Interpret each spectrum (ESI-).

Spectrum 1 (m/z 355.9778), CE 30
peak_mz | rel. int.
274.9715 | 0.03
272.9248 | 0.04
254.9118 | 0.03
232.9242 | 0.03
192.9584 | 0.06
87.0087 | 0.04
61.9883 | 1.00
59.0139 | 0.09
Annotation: Ranked ion formulas (unconfirmed): C13H11BrNO6- (63% of fragment height); C14H5ClF2NO6- (58% of fragment height). Under C13H11BrNO6-: fragments: 87.0087 C3H3O3-, 59.0139 C2H3O2-. RT = 345 s

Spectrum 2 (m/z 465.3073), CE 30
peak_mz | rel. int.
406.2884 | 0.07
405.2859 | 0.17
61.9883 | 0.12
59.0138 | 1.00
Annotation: Losses from the precursor: C2H4O2 to 405.2859. Fragments with one fitting formula: 59.0138 C2H3O2-. RT = 754 s

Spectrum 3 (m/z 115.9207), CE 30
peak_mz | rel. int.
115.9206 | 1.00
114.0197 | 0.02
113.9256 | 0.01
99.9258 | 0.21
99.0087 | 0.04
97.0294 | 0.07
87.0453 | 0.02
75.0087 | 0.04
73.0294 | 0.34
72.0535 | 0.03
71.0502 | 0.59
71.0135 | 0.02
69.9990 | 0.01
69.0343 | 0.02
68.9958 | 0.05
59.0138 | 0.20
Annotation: Not annotated. RT = 824 s

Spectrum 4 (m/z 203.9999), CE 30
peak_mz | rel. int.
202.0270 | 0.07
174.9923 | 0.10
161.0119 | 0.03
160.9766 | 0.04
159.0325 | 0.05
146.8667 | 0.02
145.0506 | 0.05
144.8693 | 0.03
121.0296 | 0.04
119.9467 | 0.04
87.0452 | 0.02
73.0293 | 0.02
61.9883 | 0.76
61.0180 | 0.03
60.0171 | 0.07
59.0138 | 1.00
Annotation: No annotation. RT = 780 s

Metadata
Organism: Homo sapiens
Instrument: Thermo Q Exactive Orbitrap
Preparation in this study: Serum (30 µL) extracted by micro-scale MTBE/methanol liquid-liquid extraction; UHPLC with C18 BEH column, Q Exactive Orbitrap, negative ESI, m/z 100-1500, resolution 70000.
Sample: material: blood serum; clinical group: treatment-resistant depression; treatment: ayahuasca; sample source: Blood serum; chromatography: Reversed phase; ACQUITY UPLC BEH C18 (50 x 2.1 mm, 1.7 µm)
Dataset: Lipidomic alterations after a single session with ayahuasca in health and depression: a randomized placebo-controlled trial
